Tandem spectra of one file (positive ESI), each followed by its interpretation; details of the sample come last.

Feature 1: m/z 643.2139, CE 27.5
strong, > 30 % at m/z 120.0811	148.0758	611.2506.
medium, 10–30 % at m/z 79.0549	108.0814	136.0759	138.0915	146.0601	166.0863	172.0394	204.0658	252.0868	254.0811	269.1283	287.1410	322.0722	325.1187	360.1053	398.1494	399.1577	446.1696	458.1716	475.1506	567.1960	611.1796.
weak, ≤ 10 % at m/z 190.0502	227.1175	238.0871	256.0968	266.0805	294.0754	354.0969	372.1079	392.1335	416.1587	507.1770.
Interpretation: By mass alone: 146.0601 C9H8NO+, 138.0915 C8H12NO+, 136.0759 C8H10NO+, 120.0811 C8H10N+, 108.0814 C7H10N+. Commonly read as 136.0759 (tyrosine immonium), 120.0811 (phenylalanine immonium), though other structures fit. Formula: undetermined. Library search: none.

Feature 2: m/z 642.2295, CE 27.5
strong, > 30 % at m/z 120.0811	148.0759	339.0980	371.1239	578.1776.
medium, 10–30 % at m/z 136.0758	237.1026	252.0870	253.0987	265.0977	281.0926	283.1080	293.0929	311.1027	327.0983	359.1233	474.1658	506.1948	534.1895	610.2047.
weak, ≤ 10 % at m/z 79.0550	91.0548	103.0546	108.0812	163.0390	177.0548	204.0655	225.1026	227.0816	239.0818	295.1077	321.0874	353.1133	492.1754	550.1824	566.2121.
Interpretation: Precursor loses CH4O to 610.2047. By mass alone: 136.0758 C8H10NO+, 120.0811 C8H10N+, 108.0812 C7H10N+, 103.0546 C8H7+, 91.0548 C7H7+. Commonly read as 136.0758 (tyrosine immonium), 120.0811 (phenylalanine immonium), though other structures fit. Ranked ion formulas (unconfirmed): C31H36N3O12+ (score 0.13, explains 92%). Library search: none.

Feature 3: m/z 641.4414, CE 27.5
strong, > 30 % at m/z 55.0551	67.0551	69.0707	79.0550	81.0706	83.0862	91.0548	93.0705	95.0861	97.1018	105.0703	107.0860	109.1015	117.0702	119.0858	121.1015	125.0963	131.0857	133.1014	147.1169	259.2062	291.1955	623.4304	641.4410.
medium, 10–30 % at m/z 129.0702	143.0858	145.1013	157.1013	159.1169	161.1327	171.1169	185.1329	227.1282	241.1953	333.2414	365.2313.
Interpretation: By mass alone: 171.1169 C13H15+, 161.1327 C12H17+, 159.1169 C12H15+, 157.1013 C12H13+, 147.1169 C11H15+, 145.1013 C11H13+, 143.0858 C11H11+, 133.1014 C10H13+, 131.0857 C10H11+, 129.0702 C10H9+, 125.0963 C8H13O+, 121.1015 C9H13+, 119.0858 C9H11+, 117.0702 C9H9+, 109.1015 C8H13+, 107.0860 C8H11+, 105.0703 C8H9+, 97.1018 C7H13+, 95.0861 C7H11+, 93.0705 C7H9+, 91.0548 C7H7+, 83.0862 C6H11+, 81.0706 C6H9+. Commonly read as 91.0548 (benzyl or tropylium), though other structures fit. Formula: undetermined. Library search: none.

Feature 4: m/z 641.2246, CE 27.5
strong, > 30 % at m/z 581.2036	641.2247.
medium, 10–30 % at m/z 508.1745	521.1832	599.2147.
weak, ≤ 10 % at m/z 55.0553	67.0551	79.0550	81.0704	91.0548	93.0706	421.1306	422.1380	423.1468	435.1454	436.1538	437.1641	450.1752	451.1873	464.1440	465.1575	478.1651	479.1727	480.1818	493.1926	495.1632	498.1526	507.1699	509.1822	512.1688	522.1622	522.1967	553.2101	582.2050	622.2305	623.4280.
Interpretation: C34H33N4O9+; most likely C34H32N4O9 as [M+H]+. No structure assigned.
Annotated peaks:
  55.0553 C4H7+
  67.0551 C5H7+
  79.0550 C6H7+
  81.0704 C6H9+
  91.0548 C7H7+
  93.0706 C7H9+
  421.1306 C25H17N4O3+
  423.1468 C25H19N4O3+
  437.1641 C28H23NO4+•
  451.1873 C25H27N2O6+
  465.1575 C27H21N4O4+
  478.1651 C30H24NO5+
  479.1727 C28H23N4O4+
  480.1818 C30H26NO5+
  512.1688 C25H26N3O9+
  553.2101 C31H29N4O6+
  581.2036 C32H29N4O7+
  599.2147 C32H31N4O8+
  641.2247 C34H33N4O9+ (precursor)

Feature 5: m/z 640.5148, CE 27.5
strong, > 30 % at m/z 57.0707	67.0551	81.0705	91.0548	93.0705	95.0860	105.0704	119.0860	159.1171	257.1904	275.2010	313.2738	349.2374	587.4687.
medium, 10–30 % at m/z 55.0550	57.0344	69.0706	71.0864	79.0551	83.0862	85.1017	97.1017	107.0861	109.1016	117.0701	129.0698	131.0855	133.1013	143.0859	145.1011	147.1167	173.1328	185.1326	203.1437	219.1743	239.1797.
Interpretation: Ion formula probably C37H70NO7+.
Annotated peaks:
  55.0550 C4H7+
  57.0344 C3H5O+
  57.0707 C4H9+
  67.0551 C5H7+
  69.0706 C5H9+
  71.0864 C5H11+
  79.0551 C6H7+
  81.0705 C6H9+
  83.0862 C6H11+
  85.1017 C6H13+
  91.0548 C7H7+
  93.0705 C7H9+
  95.0860 C7H11+
  97.1017 C7H13+
  105.0704 C8H9+
  107.0861 C8H11+
  109.1016 C8H13+
  117.0701 C9H9+
  119.0860 C9H11+
  129.0698 C10H9+
  131.0855 C10H11+
  133.1013 C10H13+
  143.0859 C11H11+
  145.1011 C11H13+
  147.1167 C11H15+
  159.1171 C12H15+
  173.1328 C13H17+
  185.1326 C14H17+
  203.1437 C14H19O+
  219.1743 C15H23O+
  239.1797 C18H23+
  257.1904 C18H25O+
  275.2010 C18H27O2+
  313.2738 C19H37O3+
  349.2374 C21H33O4+
  587.4687 C37H63O5+

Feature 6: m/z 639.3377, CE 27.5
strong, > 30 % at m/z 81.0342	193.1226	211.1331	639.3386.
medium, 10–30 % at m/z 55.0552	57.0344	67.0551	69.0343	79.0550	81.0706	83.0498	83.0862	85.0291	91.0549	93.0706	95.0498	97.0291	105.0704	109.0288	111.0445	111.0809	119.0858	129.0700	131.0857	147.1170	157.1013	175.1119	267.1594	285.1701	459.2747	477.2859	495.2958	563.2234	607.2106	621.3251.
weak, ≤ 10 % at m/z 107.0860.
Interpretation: Ion formula probably C33H51O12+.
Annotated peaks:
  55.0552 C4H7+
  57.0344 C3H5O+
  67.0551 C5H7+
  69.0343 C4H5O+
  79.0550 C6H7+
  81.0342 C5H5O+
  81.0706 C6H9+
  83.0498 C5H7O+
  83.0862 C6H11+
  85.0291 C4H5O2+
  91.0549 C7H7+
  93.0706 C7H9+
  95.0498 C6H7O+
  97.0291 C5H5O2+
  105.0704 C8H9+
  107.0860 C8H11+
  109.0288 C6H5O2+
  111.0445 C6H7O2+
  111.0809 C7H11O+
  119.0858 C9H11+
  129.0700 C10H9+
  131.0857 C10H11+
  147.1170 C11H15+
  157.1013 C12H13+
  175.1119 C12H15O+
  193.1226 C12H17O2+
  211.1331 C12H19O3+
  267.1594 C15H23O4+
  285.1701 C15H25O5+
  459.2747 C27H39O6+
  477.2859 C27H41O7+
  495.2958 C27H43O8+
  639.3386 C33H51O12+ (precursor)

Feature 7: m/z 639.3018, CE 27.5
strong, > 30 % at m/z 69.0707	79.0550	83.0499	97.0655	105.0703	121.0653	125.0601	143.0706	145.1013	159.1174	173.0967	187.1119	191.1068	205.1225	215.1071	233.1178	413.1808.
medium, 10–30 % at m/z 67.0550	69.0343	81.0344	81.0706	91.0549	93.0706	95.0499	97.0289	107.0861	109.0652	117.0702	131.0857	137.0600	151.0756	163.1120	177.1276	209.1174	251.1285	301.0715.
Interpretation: Ion formula probably C32H47O13+.
Annotated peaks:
  67.0550 C5H7+
  69.0343 C4H5O+
  69.0707 C5H9+
  79.0550 C6H7+
  81.0344 C5H5O+
  81.0706 C6H9+
  83.0499 C5H7O+
  91.0549 C7H7+
  93.0706 C7H9+
  95.0499 C6H7O+
  97.0289 C5H5O2+
  97.0655 C6H9O+
  105.0703 C8H9+
  107.0861 C8H11+
  109.0652 C7H9O+
  117.0702 C9H9+
  121.0653 C8H9O+
  125.0601 C7H9O2+
  131.0857 C10H11+
  137.0600 C8H9O2+
  143.0706 C7H11O3+
  145.1013 C11H13+
  151.0756 C9H11O2+
  159.1174 C12H15+
  163.1120 C11H15O+
  173.0967 C12H13O+
  177.1276 C12H17O+
  187.1119 C13H15O+
  191.1068 C12H15O2+
  205.1225 C13H17O2+
  209.1174 C12H17O3+
  215.1071 C14H15O2+
  233.1178 C14H17O3+
  251.1285 C14H19O4+
  301.0715 C16H13O6+
  413.1808 C20H29O9+

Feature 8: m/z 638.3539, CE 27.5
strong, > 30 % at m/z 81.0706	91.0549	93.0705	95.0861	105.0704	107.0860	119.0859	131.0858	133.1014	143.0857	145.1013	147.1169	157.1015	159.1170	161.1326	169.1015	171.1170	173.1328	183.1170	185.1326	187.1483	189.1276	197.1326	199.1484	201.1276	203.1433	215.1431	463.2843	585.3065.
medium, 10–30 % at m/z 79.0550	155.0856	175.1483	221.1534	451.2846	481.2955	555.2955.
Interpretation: C33H52NO11+; most likely C33H48O11 as [M+NH4]+. No structure assigned.
Annotated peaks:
  79.0550 C6H7+
  81.0706 C6H9+
  91.0549 C7H7+
  93.0705 C7H9+
  95.0861 C7H11+
  105.0704 C8H9+
  107.0860 C8H11+
  119.0859 C9H11+
  131.0858 C10H11+
  133.1014 C10H13+
  143.0857 C11H11+
  145.1013 C11H13+
  147.1169 C11H15+
  155.0856 C12H11+
  157.1015 C12H13+
  159.1170 C12H15+
  161.1326 C12H17+
  169.1015 C13H13+
  171.1170 C13H15+
  173.1328 C13H17+
  175.1483 C13H19+
  183.1170 C14H15+
  185.1326 C14H17+
  187.1483 C14H19+
  189.1276 C13H17O+
  197.1326 C15H17+
  199.1484 C15H19+
  201.1276 C14H17O+
  203.1433 C14H19O+
  215.1431 C15H19O+
  221.1534 C14H21O2+
  463.2843 C30H39O4+
  481.2955 C30H41O5+
  555.2955 C32H43O8+
  585.3065 C33H45O9+

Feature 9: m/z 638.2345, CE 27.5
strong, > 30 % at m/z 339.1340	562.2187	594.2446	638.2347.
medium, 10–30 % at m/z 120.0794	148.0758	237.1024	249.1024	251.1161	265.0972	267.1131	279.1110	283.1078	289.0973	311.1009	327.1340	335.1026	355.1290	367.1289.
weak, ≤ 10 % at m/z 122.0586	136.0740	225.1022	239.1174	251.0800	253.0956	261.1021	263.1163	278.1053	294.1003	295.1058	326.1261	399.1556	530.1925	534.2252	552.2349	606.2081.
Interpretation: Ion formula probably C32H36N3O11+.
Annotated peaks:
  148.0758 C9H10NO+
  225.1022 C14H13N2O+
  237.1024 C15H13N2O+
  249.1024 C16H13N2O+
  251.1161 C13H17NO4+•
  261.1021 C17H13N2O+
  265.0972 C16H13N2O2+
  267.1131 C16H15N2O2+
  279.1110 C14H17NO5+•
  283.1078 C16H15N2O3+
  289.0973 C18H13N2O2+
  311.1009 C14H17NO7+•
  327.1340 C18H19N2O4+
  335.1026 C19H15N2O4+
  339.1340 C19H19N2O4+
  355.1290 C19H19N2O5+
  367.1289 C20H19N2O5+
  399.1556 C21H23N2O6+
  530.1925 C29H28N3O7+
  534.2252 C29H32N3O7+
  552.2349 C29H34N3O8+
  562.2187 C30H32N3O8+
  594.2446 C31H36N3O9+
  606.2081 C31H32N3O10+
  638.2347 C32H36N3O11+ (precursor)

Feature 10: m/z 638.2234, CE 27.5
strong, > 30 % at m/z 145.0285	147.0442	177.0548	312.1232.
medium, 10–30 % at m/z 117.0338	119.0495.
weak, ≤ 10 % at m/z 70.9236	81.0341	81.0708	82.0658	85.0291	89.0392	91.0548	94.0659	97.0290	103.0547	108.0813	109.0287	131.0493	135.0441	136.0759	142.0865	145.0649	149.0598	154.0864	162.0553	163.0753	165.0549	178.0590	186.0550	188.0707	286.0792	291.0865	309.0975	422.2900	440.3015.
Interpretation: C33H36NO12+; most likely C33H35NO12 as [M+H]+. No structure assigned.
Annotated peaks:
  89.0392 C7H5+
  91.0548 C7H7+
  117.0338 C8H5O+
  119.0495 C8H7O+
  145.0285 C9H5O2+
  145.0649 C10H9O+
  147.0442 C9H7O2+
  149.0598 C9H9O2+
  154.0864 C8H12NO2+
  177.0548 C10H9O3+
  291.0865 C15H15O6+
  312.1232 C18H18NO4+

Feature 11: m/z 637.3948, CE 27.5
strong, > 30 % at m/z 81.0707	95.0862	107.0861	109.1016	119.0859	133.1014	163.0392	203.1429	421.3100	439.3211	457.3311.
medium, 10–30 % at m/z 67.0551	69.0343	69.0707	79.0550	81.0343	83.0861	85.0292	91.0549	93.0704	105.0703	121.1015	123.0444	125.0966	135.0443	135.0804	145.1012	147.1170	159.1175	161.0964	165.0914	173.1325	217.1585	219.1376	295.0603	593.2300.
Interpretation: C35H57O10+; most likely C35H56O10 as [M+H]+. No structure assigned.
Annotated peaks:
  67.0551 C5H7+
  69.0343 C4H5O+
  69.0707 C5H9+
  79.0550 C6H7+
  81.0343 C5H5O+
  81.0707 C6H9+
  83.0861 C6H11+
  85.0292 C4H5O2+
  91.0549 C7H7+
  93.0704 C7H9+
  95.0862 C7H11+
  105.0703 C8H9+
  107.0861 C8H11+
  109.1016 C8H13+
  119.0859 C9H11+
  121.1015 C9H13+
  123.0444 C7H7O2+
  125.0966 C8H13O+
  133.1014 C10H13+
  135.0443 C8H7O2+
  135.0804 C9H11O+
  145.1012 C11H13+
  147.1170 C11H15+
  159.1175 C12H15+
  161.0964 C11H13O+
  163.0392 C9H7O3+
  165.0914 C10H13O2+
  173.1325 C13H17+
  203.1429 C14H19O+
  217.1585 C15H21O+
  219.1376 C14H19O2+
  295.0603 C17H11O5+
  439.3211 C29H43O3+
  457.3311 C29H45O4+

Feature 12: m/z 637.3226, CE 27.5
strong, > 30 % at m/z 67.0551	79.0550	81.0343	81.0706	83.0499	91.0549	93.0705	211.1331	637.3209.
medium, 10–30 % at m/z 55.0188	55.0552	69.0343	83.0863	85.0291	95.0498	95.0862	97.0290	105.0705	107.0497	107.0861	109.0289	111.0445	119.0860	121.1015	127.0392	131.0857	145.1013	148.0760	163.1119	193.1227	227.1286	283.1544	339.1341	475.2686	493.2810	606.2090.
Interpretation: Ion formula probably C33H49O12+.
Annotated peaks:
  55.0188 C3H3O+
  55.0552 C4H7+
  67.0551 C5H7+
  69.0343 C4H5O+
  79.0550 C6H7+
  81.0343 C5H5O+
  81.0706 C6H9+
  83.0499 C5H7O+
  83.0863 C6H11+
  85.0291 C4H5O2+
  91.0549 C7H7+
  93.0705 C7H9+
  95.0498 C6H7O+
  95.0862 C7H11+
  97.0290 C5H5O2+
  105.0705 C8H9+
  107.0497 C7H7O+
  107.0861 C8H11+
  109.0289 C6H5O2+
  111.0445 C6H7O2+
  119.0860 C9H11+
  121.1015 C9H13+
  127.0392 C6H7O3+
  131.0857 C10H11+
  145.1013 C11H13+
  163.1119 C11H15O+
  193.1227 C12H17O2+
  211.1331 C12H19O3+
  227.1286 C12H19O4+
  283.1544 C15H23O5+
  493.2810 C27H41O8+
  637.3209 C33H49O12+ (precursor)

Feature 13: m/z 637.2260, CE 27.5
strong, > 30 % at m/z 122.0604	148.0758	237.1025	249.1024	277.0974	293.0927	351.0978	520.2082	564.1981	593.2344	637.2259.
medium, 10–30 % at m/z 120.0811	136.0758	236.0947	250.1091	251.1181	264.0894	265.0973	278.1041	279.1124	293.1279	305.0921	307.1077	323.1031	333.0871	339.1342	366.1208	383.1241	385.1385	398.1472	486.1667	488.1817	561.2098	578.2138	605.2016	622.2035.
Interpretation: Precursor loses CH4O to 605.2016. By mass alone: 136.0758 C8H10NO+, 122.0604 C7H8NO+, 120.0811 C8H10N+. Commonly read as 136.0758 (tyrosine immonium), 120.0811 (phenylalanine immonium), though other structures fit. Formula: undetermined. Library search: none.

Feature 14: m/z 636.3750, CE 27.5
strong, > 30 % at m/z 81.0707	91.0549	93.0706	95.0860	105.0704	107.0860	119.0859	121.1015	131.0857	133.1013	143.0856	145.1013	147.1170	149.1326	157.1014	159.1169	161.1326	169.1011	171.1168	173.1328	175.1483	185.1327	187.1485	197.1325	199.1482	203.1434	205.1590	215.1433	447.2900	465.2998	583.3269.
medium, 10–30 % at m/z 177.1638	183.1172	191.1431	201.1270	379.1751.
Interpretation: C34H54NO10+; most likely C34H50O10 as [M+NH4]+. No structure assigned.
Annotated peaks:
  81.0707 C6H9+
  91.0549 C7H7+
  93.0706 C7H9+
  95.0860 C7H11+
  105.0704 C8H9+
  107.0860 C8H11+
  119.0859 C9H11+
  121.1015 C9H13+
  131.0857 C10H11+
  133.1013 C10H13+
  143.0856 C11H11+
  145.1013 C11H13+
  147.1170 C11H15+
  149.1326 C11H17+
  157.1014 C12H13+
  159.1169 C12H15+
  161.1326 C12H17+
  169.1011 C13H13+
  171.1168 C13H15+
  173.1328 C13H17+
  175.1483 C13H19+
  177.1638 C13H21+
  183.1172 C14H15+
  185.1327 C14H17+
  187.1485 C14H19+
  191.1431 C13H19O+
  197.1325 C15H17+
  199.1482 C15H19+
  201.1270 C14H17O+
  203.1434 C14H19O+
  205.1590 C14H21O+
  215.1433 C15H19O+
  379.1751 C20H27O7+
  583.3269 C34H47O8+

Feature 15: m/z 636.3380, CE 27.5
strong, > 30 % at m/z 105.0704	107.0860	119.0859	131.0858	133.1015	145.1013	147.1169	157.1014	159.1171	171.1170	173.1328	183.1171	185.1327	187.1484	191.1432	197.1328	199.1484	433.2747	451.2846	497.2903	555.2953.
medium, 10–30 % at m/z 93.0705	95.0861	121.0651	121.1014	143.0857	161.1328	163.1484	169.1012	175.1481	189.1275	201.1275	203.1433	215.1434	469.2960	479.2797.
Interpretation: Ion formula probably C33H50NO11+.
Annotated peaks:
  93.0705 C7H9+
  95.0861 C7H11+
  105.0704 C8H9+
  107.0860 C8H11+
  119.0859 C9H11+
  121.0651 C8H9O+
  121.1014 C9H13+
  131.0858 C10H11+
  133.1015 C10H13+
  143.0857 C11H11+
  145.1013 C11H13+
  147.1169 C11H15+
  157.1014 C12H13+
  159.1171 C12H15+
  161.1328 C12H17+
  163.1484 C12H19+
  169.1012 C13H13+
  171.1170 C13H15+
  173.1328 C13H17+
  175.1481 C13H19+
  183.1171 C14H15+
  185.1327 C14H17+
  187.1484 C14H19+
  189.1275 C13H17O+
  191.1432 C13H19O+
  197.1328 C15H17+
  199.1484 C15H19+
  201.1275 C14H17O+
  203.1433 C14H19O+
  215.1434 C15H19O+
  451.2846 C29H39O4+
  469.2960 C29H41O5+
  479.2797 C30H39O5+
  497.2903 C30H41O6+
  555.2953 C32H43O8+

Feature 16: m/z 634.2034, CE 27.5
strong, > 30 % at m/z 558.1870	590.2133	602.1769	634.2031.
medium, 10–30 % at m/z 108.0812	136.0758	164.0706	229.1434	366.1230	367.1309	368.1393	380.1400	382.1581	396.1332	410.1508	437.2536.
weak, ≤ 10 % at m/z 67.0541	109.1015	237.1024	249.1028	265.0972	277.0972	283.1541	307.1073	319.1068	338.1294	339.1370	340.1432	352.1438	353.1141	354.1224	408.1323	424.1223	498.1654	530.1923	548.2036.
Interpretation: By mass alone: 136.0758 C8H10NO+, 109.1015 C8H13+, 108.0812 C7H10N+, 67.0541 C5H7+. Ranked ion formulas (unconfirmed): C32H32N3O11+ (score 0.15, explains 92%). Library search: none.

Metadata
Species named by the depositors: Perilla frutescens
Mass spectrometer: Q Exactive
Title: Reference metabolome of Perilla frutescens, several tissues, redundant spectra removed
